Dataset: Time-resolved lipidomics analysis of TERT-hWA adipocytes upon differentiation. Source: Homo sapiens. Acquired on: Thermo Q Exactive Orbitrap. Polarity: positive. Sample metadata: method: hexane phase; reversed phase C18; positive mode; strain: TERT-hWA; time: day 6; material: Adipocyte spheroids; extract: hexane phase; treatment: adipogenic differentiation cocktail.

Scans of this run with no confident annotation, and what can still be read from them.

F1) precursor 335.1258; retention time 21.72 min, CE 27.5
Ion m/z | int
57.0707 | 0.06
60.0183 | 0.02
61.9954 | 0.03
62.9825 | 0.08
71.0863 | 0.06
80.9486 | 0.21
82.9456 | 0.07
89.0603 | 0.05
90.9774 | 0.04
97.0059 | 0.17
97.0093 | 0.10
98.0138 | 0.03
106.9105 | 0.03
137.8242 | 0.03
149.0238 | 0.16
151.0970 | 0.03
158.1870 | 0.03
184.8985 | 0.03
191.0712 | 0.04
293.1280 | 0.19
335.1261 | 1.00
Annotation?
Ion formula C19H20NaO4+; adduct and structure open. Another ion of the same compound would help confirm this.

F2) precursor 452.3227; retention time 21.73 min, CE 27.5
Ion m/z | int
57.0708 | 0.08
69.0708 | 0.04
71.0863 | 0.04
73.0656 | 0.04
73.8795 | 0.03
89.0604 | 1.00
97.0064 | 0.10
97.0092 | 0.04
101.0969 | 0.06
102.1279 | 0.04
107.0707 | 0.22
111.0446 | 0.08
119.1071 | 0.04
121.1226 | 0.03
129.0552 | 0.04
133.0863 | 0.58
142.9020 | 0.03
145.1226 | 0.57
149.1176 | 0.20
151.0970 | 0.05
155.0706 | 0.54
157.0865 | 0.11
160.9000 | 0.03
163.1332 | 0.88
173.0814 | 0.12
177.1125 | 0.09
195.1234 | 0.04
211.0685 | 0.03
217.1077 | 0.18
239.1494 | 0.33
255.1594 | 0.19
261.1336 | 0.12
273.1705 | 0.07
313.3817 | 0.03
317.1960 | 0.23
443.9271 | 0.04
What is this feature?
Main product ions: 163.1332 C8H19O3+, 133.0863 C6H13O3+, 89.0604 C4H9O2+. Likely Bis[2-(2-butoxyethoxy)ethyl] hexandioate, CCCCOCCOCCOC(=O)CCCCC(=O)OCCOCCOCCCC (C22H42O8, [M+NH4]+). Confidence 0.72.
Chance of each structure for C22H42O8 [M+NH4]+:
  Bis[2-(2-butoxyethoxy)ethyl] hexandioate, CCCCOCCOCCOC(=O)CCCCC(=O)OCCOCCOCCCC, p=0.72
  none of these, p=0.28

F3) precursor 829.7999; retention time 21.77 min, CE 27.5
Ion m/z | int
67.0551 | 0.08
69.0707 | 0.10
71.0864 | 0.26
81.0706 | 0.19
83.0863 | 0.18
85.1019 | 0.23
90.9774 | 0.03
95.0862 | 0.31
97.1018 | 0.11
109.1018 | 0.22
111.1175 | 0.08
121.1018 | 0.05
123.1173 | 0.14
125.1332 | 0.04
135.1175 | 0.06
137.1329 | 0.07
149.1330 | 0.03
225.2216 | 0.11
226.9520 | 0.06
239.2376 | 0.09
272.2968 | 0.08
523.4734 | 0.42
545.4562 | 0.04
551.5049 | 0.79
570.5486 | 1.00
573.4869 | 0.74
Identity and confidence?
Fragments with one fitting formula: 109.1018 C8H13+, 95.0862 C7H11+, 85.1019 C6H13+, 81.0706 C6H9+, 71.0864 C5H11+. No formula scored well. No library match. The spectrum may be mixed.

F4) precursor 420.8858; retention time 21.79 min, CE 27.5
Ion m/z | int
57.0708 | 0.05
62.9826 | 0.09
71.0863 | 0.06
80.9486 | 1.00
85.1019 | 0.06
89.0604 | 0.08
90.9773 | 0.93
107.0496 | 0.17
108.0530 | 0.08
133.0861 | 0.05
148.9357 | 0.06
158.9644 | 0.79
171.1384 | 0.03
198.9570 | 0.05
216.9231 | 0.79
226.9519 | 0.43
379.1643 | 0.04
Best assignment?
Reads as inorganic or metal-containing ion. Confidence 0.80.

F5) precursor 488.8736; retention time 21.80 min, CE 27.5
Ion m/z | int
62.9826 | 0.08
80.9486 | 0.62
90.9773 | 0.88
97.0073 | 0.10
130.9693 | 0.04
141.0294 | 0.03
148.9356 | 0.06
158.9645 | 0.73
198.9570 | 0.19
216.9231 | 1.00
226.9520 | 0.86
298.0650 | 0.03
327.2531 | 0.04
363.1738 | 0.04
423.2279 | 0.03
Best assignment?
Reads as inorganic or metal-containing ion. Confidence 0.80.

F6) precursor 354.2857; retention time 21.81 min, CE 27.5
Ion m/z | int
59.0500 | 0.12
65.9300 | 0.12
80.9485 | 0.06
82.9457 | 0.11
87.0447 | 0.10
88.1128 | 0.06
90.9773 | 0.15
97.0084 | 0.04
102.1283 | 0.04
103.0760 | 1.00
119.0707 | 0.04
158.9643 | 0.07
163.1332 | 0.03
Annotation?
Assigned ions: 103.0760 C5H11O2+, 87.0447 C4H7O2+, 59.0500 C3H7O+. Tentatively CCCCOCCOCCOCOCCOCCOCCCC (C17H36O6, [M+NH4]+). Confidence 0.61.
Chance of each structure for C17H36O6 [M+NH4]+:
  CCCCOCCOCCOCOCCOCCOCCCC, p=0.61
  none of these, p=0.39

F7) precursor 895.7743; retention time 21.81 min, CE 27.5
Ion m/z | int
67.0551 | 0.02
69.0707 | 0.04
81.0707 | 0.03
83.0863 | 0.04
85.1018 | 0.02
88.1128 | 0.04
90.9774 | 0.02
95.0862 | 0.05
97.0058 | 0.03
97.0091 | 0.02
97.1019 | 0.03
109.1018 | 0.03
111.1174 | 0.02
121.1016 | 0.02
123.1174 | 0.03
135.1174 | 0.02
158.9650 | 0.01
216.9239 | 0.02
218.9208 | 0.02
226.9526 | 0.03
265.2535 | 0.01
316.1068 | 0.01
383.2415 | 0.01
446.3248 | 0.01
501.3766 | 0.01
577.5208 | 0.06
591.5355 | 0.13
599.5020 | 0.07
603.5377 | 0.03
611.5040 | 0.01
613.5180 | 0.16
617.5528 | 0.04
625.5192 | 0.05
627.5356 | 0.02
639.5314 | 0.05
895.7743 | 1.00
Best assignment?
Tentative composition C56H104NaO6+.

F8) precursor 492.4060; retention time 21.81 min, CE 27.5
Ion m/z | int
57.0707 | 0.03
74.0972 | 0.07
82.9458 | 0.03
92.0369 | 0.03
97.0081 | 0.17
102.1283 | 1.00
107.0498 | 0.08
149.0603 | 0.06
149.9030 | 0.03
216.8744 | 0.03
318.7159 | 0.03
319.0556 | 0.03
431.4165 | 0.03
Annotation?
Candidate ion formulas, none certain: C30H54NO4+, score 0.59. Top candidate: [M+H]+ of C30H53NO4. Under C30H54NO4+: fragment formulas: 149.0603 C9H9O2+, 107.0498 C7H7O+, 102.1283 C6H16N+, 74.0972 C4H12N+. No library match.

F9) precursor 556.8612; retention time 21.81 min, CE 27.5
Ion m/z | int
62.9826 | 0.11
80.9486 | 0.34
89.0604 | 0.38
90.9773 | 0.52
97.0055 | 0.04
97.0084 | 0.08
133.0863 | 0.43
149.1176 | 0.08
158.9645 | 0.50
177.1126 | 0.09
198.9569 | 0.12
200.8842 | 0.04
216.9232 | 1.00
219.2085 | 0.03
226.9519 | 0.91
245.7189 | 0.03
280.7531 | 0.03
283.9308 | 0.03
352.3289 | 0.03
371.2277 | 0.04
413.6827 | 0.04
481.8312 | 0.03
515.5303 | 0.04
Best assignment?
Reads as inorganic or metal-containing ion. Confidence 0.80.

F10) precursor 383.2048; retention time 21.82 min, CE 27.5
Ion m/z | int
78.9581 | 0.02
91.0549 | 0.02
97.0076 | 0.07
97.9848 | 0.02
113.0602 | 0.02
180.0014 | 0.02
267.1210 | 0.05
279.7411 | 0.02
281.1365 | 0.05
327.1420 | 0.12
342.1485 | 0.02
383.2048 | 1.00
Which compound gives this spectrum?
Mass differences fit C4H8 to 327.1420. Assigned ions: 327.1420 C14H24NaO7+, 281.1365 C13H22NaO5+, 267.1210 C12H20NaO5+, 91.0549 C7H7+. Tentatively Tributyl citrate, CCCCOC(=O)CC(O)(CC(=O)OCCCC)C(=O)OCCCC (C18H32O7, [M+Na]+). Likely class: Carboxylic acids and derivatives. Confidence 0.56.
Chance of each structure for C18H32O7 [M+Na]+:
  Tributyl citrate, CCCCOC(=O)CC(O)(CC(=O)OCCCC)C(=O)OCCCC, p=0.56
  tris(2-methylpropyl) 2-hydroxypropane-1,2,3-tricarboxylate, CC(C)COC(=O)CC(O)(CC(=O)OCC(C)C)C(=O)OCC(C)C, p=0.07
  none of these, p=0.37

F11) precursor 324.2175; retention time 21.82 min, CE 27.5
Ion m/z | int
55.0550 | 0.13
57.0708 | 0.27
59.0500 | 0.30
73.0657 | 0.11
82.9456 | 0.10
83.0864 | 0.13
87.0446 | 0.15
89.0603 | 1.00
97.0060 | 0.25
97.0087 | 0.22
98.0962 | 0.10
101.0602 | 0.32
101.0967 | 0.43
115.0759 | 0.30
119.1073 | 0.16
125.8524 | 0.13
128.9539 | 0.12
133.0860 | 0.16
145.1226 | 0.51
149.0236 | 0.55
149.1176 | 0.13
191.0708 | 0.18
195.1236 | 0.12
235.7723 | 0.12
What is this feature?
Fragment formulas: 149.0236 C8H5O3+, 145.1226 C8H17O2+. [M+NH4]+ of C18H26O4; a weak lead is Dipentyl phthalate, CCCCCOC(=O)c1ccccc1C(=O)OCCCCC or something close to it. Confidence 0.56.

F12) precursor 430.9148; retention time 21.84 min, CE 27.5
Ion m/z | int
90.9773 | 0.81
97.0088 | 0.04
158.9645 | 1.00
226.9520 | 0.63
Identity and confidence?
Probably not a sample metabolite as such: salt cluster ion, C6H6O12Na7+. Confidence 0.84.

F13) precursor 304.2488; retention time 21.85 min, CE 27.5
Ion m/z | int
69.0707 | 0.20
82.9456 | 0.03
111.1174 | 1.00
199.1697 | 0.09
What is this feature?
Peaks explained: 111.1174 C8H15+, 69.0707 C5H9+. Likely 2,2,4-Trimethyl-1,3-pentadienol diisobutyrate, CC(C)C(=O)OCC(C)(C)C(OC(=O)C(C)C)C(C)C (C16H30O4, [M+NH4]+). Likely class: Carboxylic acids and derivatives. Confidence 0.88.
Chance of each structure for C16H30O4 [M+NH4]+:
  2,2,4-Trimethyl-1,3-pentadienol diisobutyrate, CC(C)C(=O)OCC(C)(C)C(OC(=O)C(C)C)C(C)C, p=0.88
  (3-butanoyloxy-2,2,4-trimethylpentyl) butanoate, CCCC(=O)OCC(C)(C)C(OC(=O)CCC)C(C)C, p=0.04
  none of these, p=0.08

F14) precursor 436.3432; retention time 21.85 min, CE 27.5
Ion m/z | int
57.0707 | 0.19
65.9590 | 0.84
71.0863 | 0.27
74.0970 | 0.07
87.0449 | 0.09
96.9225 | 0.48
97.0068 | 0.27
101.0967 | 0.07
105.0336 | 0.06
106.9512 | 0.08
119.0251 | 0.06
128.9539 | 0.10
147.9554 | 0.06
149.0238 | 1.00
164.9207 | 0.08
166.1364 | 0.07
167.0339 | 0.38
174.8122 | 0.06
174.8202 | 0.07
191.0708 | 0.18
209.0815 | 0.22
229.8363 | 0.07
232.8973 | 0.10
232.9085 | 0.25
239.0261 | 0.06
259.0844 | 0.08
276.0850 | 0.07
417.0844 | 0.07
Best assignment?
Ion C26H46NO4+, likely [M+NH4]+ of C26H42O4; structure open. Likely class: Benzene and substituted derivatives. This scan alone may not settle the call. Confidence 0.92.
Chance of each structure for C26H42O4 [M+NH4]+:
  Diisononyl phthalate, CC(C)CCCCCCOC(=O)c1ccccc1C(=O)OCCCCCCC(C)C, p=0.23
  3-O-pentadecyl 1-O-propyl benzene-1,3-dicarboxylate, CCCCCCCCCCCCCCCOC(=O)c1cccc(C(=O)OCCC)c1, p=0.05
  Dinonyl phthalate, CCCCCCCCCOC(=O)c1ccccc1C(=O)OCCCCCCCCC, p=0.04
  bis(2-ethylheptyl) benzene-1,2-dicarboxylate, CCCCCC(CC)COC(=O)c1ccccc1C(=O)OCC(CC)CCCCC, p=0.03
  none of these, p=0.65

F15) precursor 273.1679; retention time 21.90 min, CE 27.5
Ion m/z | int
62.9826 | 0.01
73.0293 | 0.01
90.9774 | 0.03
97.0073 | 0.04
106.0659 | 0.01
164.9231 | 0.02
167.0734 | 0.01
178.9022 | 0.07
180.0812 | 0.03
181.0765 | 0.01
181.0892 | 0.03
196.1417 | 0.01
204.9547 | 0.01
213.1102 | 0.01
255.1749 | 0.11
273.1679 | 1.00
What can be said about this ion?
Ion formula C12H26NaO5+; adduct and structure open. Another ion of the same compound would help confirm this.

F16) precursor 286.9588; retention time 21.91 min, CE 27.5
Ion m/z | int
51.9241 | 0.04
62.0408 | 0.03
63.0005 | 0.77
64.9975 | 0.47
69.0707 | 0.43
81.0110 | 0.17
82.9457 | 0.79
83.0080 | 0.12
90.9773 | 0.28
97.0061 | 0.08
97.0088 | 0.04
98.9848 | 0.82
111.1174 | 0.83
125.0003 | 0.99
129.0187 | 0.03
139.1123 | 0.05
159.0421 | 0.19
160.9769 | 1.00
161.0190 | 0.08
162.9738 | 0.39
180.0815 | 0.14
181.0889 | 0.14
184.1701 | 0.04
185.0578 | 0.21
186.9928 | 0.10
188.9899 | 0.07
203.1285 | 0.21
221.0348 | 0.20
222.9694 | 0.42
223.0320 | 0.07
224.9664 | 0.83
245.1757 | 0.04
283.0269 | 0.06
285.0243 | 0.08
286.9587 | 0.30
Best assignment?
Ion formula C6H13Cl3O4P+; adduct and structure open. What was isolated is the M+2 isotope of that ion. The spectrum may be mixed.
